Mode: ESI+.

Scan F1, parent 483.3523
57.034	10	C3H5O+
57.071	4	C4H9+
59.050	100	C3H7O+
69.070	4	C5H9+
71.086	4	C5H11+
81.070	5	C6H9+
89.060	6	C4H9O2+
90.977	5
95.086	4	C7H11+
101.060	16	C5H9O2+
117.091	23	C6H13O2+
133.086	4	C6H13O3+
311.259	7
360.785	5
Identity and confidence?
Likely PPG (8), CC(O)COC(C)COC(C)COC(C)COC(C)COC(C)COC(C)COC(C)CO or a close isomer (C24H50O9, [M+H]+). Class: Organooxygen compounds. Confidence 0.80. RT 60.2 min.
Possible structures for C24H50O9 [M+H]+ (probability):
- PPG (8), CC(O)COC(C)COC(C)COC(C)COC(C)COC(C)COC(C)COC(C)CO 0.21
- CC(O)COC(C)COC(C)COC(C)COCC(C)OCC(C)OCC(C)OCC(C)O 0.13
- other 0.66

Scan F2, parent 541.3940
57.034	9	C3H5O+
57.071	7	C4H9+
59.050	100	C3H7O+
60.045	8
69.071	4
81.070	7	C6H9+
89.060	11	C4H9O2+
90.977	9
95.086	6	C7H11+
101.060	17	C5H9O2+
117.091	20	C6H13O2+
133.086	3
257.267	6
264.268	3
265.272	7
282.279	8
283.283	11
284.285	7
342.797	3
522.514	34
523.518	5
Annotation?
Likely PPG (9), CC(O)COC(C)COC(C)COC(C)COC(C)COC(C)COC(C)COC(C)COC(C)CO or a close isomer (C27H56O10, [M+H]+). Class: Organooxygen compounds. Confidence 0.78. RT 60.2 min.
Possible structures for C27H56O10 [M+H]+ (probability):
- PPG (9), CC(O)COC(C)COC(C)COC(C)COC(C)COC(C)COC(C)COC(C)COC(C)CO 0.37
- other 0.63

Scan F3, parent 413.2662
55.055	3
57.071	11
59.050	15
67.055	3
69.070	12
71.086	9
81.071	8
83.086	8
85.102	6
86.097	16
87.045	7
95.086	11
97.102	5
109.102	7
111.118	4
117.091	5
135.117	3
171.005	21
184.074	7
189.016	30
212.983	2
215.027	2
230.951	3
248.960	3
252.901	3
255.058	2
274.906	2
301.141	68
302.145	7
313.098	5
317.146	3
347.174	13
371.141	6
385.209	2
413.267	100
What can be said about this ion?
Fragments with one fitting formula: 117.091 C6H13O2+, 111.118 C8H15+, 109.102 C8H13+, 97.102 C7H13+, 95.086 C7H11+, 87.045 C4H7O2+, 86.097 C5H12N+, 85.102 C6H13+, 83.086 C6H11+, 81.071 C6H9+, 71.086 C5H11+, 69.070 C5H9+, 59.050 C3H7O+, 57.071 C4H9+. RT 60.3 min.

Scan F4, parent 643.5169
57.071	4
59.050	6	C3H7O+
67.055	6	C5H7+
69.070	5	C5H9+
81.070	8	C6H9+
83.086	7	C6H11+
89.060	3
90.977	3
95.086	9	C7H11+
109.102	6	C8H13+
126.032	4
133.101	3
256.264	4	C16H34NO+
262.253	61	C18H32N+
263.257	4
280.264	20	C18H34NO+
500.483	100	C34H62NO+
501.486	15
518.494	28	C34H64NO2+
Which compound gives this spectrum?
[M+H]+ of C36H71N2O5P; a weak lead is CCCCCCCCCC=CCCC=CC(O)C(COP(=O)(O)CCN)NC(=O)CCCCCCCCCCCCCCC or something close to it. Class: Sphingolipids. Confidence 0.52. RT 60.3 min.
Possible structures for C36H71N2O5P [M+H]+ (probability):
- CCCCCCCCCC=CCCC=CC(O)C(COP(=O)(O)CCN)NC(=O)CCCCCCCCCCCCCCC 0.28
- other 0.72

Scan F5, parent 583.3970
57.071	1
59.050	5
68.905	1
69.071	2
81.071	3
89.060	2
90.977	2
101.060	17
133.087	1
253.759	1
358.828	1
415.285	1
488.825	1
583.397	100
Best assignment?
Fragments with one fitting formula: 133.087 C6H13O3+, 101.060 C5H9O2+, 89.060 C4H9O2+, 81.071 C6H9+, 69.071 C5H9+, 59.050 C3H7O+, 57.071 C4H9+. Candidate ion formulas, none certain: C36H55O6+ 0.16; C34H56NaO6+ 0.09. RT 60.3 min.

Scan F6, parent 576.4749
57.071	29	C4H9+
58.032	23
59.050	44	C3H7O+
69.070	29	C5H9+
81.070	30	C6H9+
89.060	100
90.977	53
95.086	32	C7H11+
133.086	29
237.113	35
255.015	24
267.791	24
272.874	45
302.865	33
334.743	29
376.143	28
450.203	27
497.280	40
Annotation?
Probably Cer 34:1;O2, C34H67NO3, as [M+K]+. Another ion of the same compound would help confirm this. Confidence 0.89. RT 60.3 min.

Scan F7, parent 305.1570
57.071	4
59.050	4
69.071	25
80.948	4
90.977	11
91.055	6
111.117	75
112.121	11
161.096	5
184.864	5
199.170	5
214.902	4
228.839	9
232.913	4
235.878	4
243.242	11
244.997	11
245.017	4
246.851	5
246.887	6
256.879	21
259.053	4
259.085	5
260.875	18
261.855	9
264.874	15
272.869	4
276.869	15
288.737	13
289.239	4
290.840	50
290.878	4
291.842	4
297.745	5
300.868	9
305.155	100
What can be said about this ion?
Fragments with one fitting formula: 111.117 C8H15+, 91.055 C7H7+, 69.071 C5H9+, 59.050 C3H7O+. RT 60.3 min.

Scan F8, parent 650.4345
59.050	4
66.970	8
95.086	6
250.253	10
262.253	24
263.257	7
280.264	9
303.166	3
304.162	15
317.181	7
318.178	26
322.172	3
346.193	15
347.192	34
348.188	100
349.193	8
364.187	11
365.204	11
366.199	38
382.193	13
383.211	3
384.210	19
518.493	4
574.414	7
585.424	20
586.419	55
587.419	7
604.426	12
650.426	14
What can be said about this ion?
Precursor loses CH2O2 + H2O to 586.419. Fragments with one fitting formula: 95.086 C7H11+. RT 60.3 min.

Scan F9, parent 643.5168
57.071	3
59.050	6	C3H7O+
67.055	6	C5H7+
69.070	5	C5H9+
81.071	9	C6H9+
83.086	5	C6H11+
95.086	7	C7H11+
109.101	4
121.102	4
123.117	3
245.227	3
256.264	5	C16H34NO+
262.253	59	C18H32N+
263.257	4
280.263	18	C18H34NO+
500.483	100	C34H62NO+
501.487	15
518.493	28	C34H64NO2+
519.497	5
Identity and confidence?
[M+H]+ of C36H71N2O5P; a weak lead is CCCCCCCCCC=CCCC=CC(O)C(COP(=O)(O)CCN)NC(=O)CCCCCCCCCCCCCCC or something close to it. Class: Sphingolipids. Confidence 0.52. RT 60.4 min.
Possible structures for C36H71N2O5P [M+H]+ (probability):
- CCCCCCCCCC=CCCC=CC(O)C(COP(=O)(O)CCN)NC(=O)CCCCCCCCCCCCCCC 0.28
- other 0.72

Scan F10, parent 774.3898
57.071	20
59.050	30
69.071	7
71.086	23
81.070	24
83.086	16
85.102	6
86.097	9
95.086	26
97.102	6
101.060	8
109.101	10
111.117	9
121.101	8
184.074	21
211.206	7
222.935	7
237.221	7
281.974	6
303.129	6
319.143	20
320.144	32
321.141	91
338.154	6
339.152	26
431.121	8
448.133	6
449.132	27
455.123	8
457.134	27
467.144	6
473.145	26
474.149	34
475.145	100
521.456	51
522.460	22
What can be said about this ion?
Fragments with one fitting formula: 121.101 C9H13+, 111.117 C8H15+, 109.101 C8H13+, 101.060 C5H9O2+, 97.102 C7H13+, 95.086 C7H11+, 86.097 C5H12N+, 85.102 C6H13+, 83.086 C6H11+, 81.070 C6H9+, 71.086 C5H11+, 69.071 C5H9+, 57.071 C4H9+. RT 60.4 min.

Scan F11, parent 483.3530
57.034	10	C3H5O+
57.071	6	C4H9+
59.050	100	C3H7O+
69.071	5	C5H9+
71.086	3
81.070	4	C6H9+
89.060	5	C4H9O2+
90.977	5
95.086	6	C7H11+
101.060	19	C5H9O2+
115.076	4
117.091	20	C6H13O2+
133.086	4	C6H13O3+
311.259	7
334.807	3
Best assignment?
Likely PPG (8), CC(O)COC(C)COC(C)COC(C)COC(C)COC(C)COC(C)COC(C)CO or a close isomer (C24H50O9, [M+H]+). Class: Organooxygen compounds. Confidence 0.80. RT 60.4 min.
Possible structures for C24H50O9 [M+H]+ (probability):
- PPG (8), CC(O)COC(C)COC(C)COC(C)COC(C)COC(C)COC(C)COC(C)CO 0.21
- CC(O)COC(C)COC(C)COC(C)COCC(C)OCC(C)OCC(C)OCC(C)O 0.13
- other 0.66

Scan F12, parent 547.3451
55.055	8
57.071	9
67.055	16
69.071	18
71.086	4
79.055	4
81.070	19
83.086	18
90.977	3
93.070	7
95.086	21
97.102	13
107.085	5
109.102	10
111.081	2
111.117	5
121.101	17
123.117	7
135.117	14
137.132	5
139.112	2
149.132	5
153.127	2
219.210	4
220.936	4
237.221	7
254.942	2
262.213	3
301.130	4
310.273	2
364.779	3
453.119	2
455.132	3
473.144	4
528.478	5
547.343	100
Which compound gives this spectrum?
Fragments with one fitting formula: 135.117 C10H15+, 123.117 C9H15+, 121.101 C9H13+, 111.117 C8H15+, 111.081 C7H11O+, 109.102 C8H13+, 107.085 C8H11+, 97.102 C7H13+, 95.086 C7H11+, 93.070 C7H9+, 83.086 C6H11+, 81.070 C6H9+, 79.055 C6H7+, 71.086 C5H11+, 69.071 C5H9+, 67.055 C5H7+. RT 60.4 min.

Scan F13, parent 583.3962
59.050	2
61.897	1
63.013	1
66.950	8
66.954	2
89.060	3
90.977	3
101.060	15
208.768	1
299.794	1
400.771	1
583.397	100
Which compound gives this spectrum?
Fragments with one fitting formula: 101.060 C5H9O2+, 89.060 C4H9O2+, 59.050 C3H7O+. Commonly read as 89.060 (polyethylene glycol unit), though other structures fit. RT 60.4 min.

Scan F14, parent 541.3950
57.034	9	C3H5O+
59.050	100	C3H7O+
60.045	8
67.055	3
69.071	4
81.071	4
89.060	12	C4H9O2+
90.977	7
95.086	6	C7H11+
101.060	22	C5H9O2+
115.076	3
117.091	20	C6H13O2+
133.086	7	C6H13O3+
257.267	10
258.271	4
264.270	3
265.271	7
282.280	7
283.282	12
284.287	9
342.796	7
368.776	3
522.514	40
523.519	7
Best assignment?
Likely PPG (9), CC(O)COC(C)COC(C)COC(C)COC(C)COC(C)COC(C)COC(C)COC(C)CO or a close isomer (C27H56O10, [M+H]+). Class: Organooxygen compounds. Confidence 0.78. RT 60.4 min.
Possible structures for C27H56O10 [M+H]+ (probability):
- PPG (9), CC(O)COC(C)COC(C)COC(C)COC(C)COC(C)COC(C)COC(C)COC(C)CO 0.37
- other 0.63

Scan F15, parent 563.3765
89.060	1	C4H9O2+
366.778	1
563.377	100	C27H56NaO10+ (precursor)
Annotation?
Likely PPG (9), CC(O)COC(C)COC(C)COC(C)COC(C)COC(C)COC(C)COC(C)COC(C)CO or a close isomer (C27H56O10, [M+Na]+). Class: Organooxygen compounds. Another ion of the same compound would help confirm this. Confidence 0.73. RT 60.4 min.

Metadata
Source: Bathymodiolus azoricus
MS platform: Q Exactive
Preparation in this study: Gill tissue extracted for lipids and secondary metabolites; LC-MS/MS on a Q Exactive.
Sample metadata: material: gill tissue
Project: Bathymodiolus comp
Accession: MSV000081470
